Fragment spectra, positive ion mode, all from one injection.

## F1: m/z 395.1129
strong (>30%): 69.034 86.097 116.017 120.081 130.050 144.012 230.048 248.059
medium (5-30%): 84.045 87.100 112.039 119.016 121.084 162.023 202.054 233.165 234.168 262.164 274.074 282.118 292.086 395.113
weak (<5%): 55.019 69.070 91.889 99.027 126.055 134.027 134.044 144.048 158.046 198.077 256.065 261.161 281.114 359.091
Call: Peaks explained: 248.059 C9H14NO5S+, 230.048 C9H12NO4S+, 144.012 C5H6NO2S+, 69.034 C4H5O+. Best ion formula, uncertain: C14H23N2O9S+. Confidence 0.61. Eluted at 176 s.

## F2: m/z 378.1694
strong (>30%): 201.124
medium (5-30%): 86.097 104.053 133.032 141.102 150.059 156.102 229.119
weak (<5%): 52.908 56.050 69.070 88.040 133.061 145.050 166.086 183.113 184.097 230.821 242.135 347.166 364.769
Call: Peaks explained: 229.119 C10H17N2O4+, 201.124 C9H17N2O3+, 156.102 C8H14NO2+, 150.059 C5H12NO2S+, 141.102 C7H13N2O+, 86.097 C5H12N+. [M+H]+ of C15H27N3O6S; a weak lead is Asp-Leu-Met, CSCCC(NC(=O)C(CC(C)C)NC(=O)C(N)CC(=O)O)C(=O)O or something close to it. Class: Polypeptides. Confidence 0.52. Eluted at 175 s.
Structure candidates for C15H27N3O6S [M+H]+, most likely first: Asp-Leu-Met, CSCCC(NC(=O)C(CC(C)C)NC(=O)C(N)CC(=O)O)C(=O)O (0.18); Asp-Ile-Met, CCC(C)C(NC(=O)C(N)CC(=O)O)C(=O)NC(CCSC)C(=O)O (0.05); something else (0.77)

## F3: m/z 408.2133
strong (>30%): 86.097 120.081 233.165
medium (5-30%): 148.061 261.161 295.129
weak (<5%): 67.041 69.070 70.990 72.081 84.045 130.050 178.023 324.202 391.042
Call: C20H30N3O6+; most likely C20H29N3O6 as [M+H]+. No structure assigned. Class: Polypeptides. Confidence 1.00. Eluted at 174 s.
Structure candidates for C20H29N3O6 [M+H]+, most likely first: Leu-Phe-Glu, CC(C)CC(N)C(=O)NC(Cc1ccccc1)C(=O)NC(CCC(=O)O)C(=O)O (0.28); Ile-Phe-Glu, CCC(C)C(N)C(=O)NC(Cc1ccccc1)C(=O)NC(CCC(=O)O)C(=O)O (0.17); something else (0.55)

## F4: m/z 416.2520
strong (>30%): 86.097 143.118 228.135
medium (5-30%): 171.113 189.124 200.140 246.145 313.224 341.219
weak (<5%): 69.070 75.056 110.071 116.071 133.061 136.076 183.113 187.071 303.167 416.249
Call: C18H34N5O6+; most likely C18H33N5O6 as [M+H]+. No structure assigned. This scan alone may not settle the call. Confidence 0.80. Eluted at 169 s.

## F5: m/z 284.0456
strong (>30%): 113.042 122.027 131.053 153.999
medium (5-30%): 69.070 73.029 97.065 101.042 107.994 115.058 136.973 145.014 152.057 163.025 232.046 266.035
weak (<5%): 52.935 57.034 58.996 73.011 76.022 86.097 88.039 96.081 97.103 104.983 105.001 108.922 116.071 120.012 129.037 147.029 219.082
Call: C9H18NO3S3+; most likely C9H17NO3S3 as [M+H]+. No structure assigned. Class: Carboxylic acids and derivatives. Confidence 0.86. Eluted at 179 s.

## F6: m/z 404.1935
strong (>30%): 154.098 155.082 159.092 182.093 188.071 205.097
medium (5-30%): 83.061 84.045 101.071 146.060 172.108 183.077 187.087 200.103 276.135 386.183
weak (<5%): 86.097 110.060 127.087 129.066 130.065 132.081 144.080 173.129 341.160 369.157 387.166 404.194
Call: Losses from the precursor: H2O to 386.183. Assigned ions: 205.097 C11H13N2O2+, 188.071 C11H10NO2+, 182.093 C8H12N3O2+, 159.092 C10H11N2+, 155.082 C7H11N2O2+, 154.098 C7H12N3O+. [M+H]+ of C19H25N5O5; a weak lead is CC(NC(=O)C(N)CCC(N)=O)C(=O)NC(Cc1c[nH]c2ccccc12)C(=O)O or something close to it. Class: Polypeptides. Confidence 0.67. Eluted at 178 s.
Structure candidates for C19H25N5O5 [M+H]+, most likely first: CC(NC(=O)C(N)CCC(N)=O)C(=O)NC(Cc1c[nH]c2ccccc12)C(=O)O (0.67); something else (0.33)

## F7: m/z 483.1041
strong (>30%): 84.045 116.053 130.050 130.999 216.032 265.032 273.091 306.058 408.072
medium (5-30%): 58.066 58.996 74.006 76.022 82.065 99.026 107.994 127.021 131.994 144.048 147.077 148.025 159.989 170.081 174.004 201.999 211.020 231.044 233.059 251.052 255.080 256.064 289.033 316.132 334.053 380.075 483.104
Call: Losses from the precursor: C2H5NO2 to 408.072. Fragments with one fitting formula: 130.050 C5H8NO3+, 84.045 C4H6NO+, 58.066 C3H8N+. Often a marker: 84.045 (glutamate or glutamine fragment); isomers are possible. No formula scored well. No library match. Eluted at 177 s.

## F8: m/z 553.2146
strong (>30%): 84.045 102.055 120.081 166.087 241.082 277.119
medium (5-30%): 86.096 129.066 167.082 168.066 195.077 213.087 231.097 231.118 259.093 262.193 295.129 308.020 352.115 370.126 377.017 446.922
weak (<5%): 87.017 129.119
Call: C24H33N4O11+; most likely C24H32N4O11 as [M+H]+. No structure assigned. Confidence 0.80. Eluted at 172 s.
Structure candidates for C24H32N4O11 [M+H]+, most likely first: NC(CCC(=O)O)C(=O)NC(CCC(=O)O)C(=O)NC(CCC(=O)O)C(=O)NC(Cc1ccccc1)C(=O)O (in silico) (0.08); NC(CCC(=O)NC(CCC(=O)O)C(=O)NC(CCC(=O)O)C(=O)NC(Cc1ccccc1)C(=O)O)C(=O)O (in silico) (0.06); NC(CCC(=O)O)C(=O)NC(CCC(=O)O)C(=O)NC(Cc1ccccc1)C(=O)NC(CCC(=O)O)C(=O)O (in silico) (0.03); something else (0.83)

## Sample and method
Instrument: Q Exactive
Study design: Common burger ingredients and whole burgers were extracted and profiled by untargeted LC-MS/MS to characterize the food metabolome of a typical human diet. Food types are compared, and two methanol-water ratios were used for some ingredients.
Extract: methanol-water 1:1
Material: Onions
Method: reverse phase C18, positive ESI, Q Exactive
Study: Burger ingredients common human diet
